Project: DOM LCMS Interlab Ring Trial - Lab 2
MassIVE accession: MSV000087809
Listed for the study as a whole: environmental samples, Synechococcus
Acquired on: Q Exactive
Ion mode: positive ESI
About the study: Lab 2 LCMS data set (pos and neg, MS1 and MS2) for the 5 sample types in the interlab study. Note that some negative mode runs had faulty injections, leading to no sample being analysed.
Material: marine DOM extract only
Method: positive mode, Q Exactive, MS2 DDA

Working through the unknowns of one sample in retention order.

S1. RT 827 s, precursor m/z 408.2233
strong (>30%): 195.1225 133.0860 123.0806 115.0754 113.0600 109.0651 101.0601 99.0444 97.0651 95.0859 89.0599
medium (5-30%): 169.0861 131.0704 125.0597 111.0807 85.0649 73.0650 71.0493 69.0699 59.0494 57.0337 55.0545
Tentative composition C18H34NO9+.
Peak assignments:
55.0545 C4H7+
57.0337 C3H5O+
59.0494 C3H7O+
69.0699 C5H9+
71.0493 C4H7O+
73.0650 C4H9O+
85.0649 C5H9O+
89.0599 C4H9O2+
95.0859 C7H11+
97.0651 C6H9O+
99.0444 C5H7O2+
101.0601 C5H9O2+
109.0651 C7H9O+
111.0807 C7H11O+
113.0600 C6H9O2+
115.0754 C6H11O2+
125.0597 C7H9O2+
131.0704 C6H11O3+
133.0860 C6H13O3+
169.0861 C9H13O3+
195.1225 C8H19O5+

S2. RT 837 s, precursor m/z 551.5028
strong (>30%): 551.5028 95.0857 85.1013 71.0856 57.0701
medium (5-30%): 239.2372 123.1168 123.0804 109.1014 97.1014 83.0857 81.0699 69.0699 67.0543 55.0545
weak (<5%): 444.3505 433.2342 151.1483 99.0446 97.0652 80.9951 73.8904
Tentative composition C35H67O4+.
Peak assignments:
55.0545 C4H7+
57.0701 C4H9+
67.0543 C5H7+
69.0699 C5H9+
71.0856 C5H11+
81.0699 C6H9+
83.0857 C6H11+
85.1013 C6H13+
95.0857 C7H11+
97.0652 C6H9O+
97.1014 C7H13+
99.0446 C5H7O2+
109.1014 C8H13+
123.1168 C9H15+
151.1483 C11H19+
239.2372 C16H31O+
551.5028 precursor

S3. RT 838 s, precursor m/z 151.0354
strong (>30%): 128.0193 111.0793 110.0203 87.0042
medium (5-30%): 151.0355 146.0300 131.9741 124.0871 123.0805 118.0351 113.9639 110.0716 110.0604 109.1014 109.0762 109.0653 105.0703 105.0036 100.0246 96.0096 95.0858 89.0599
No confident formula. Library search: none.
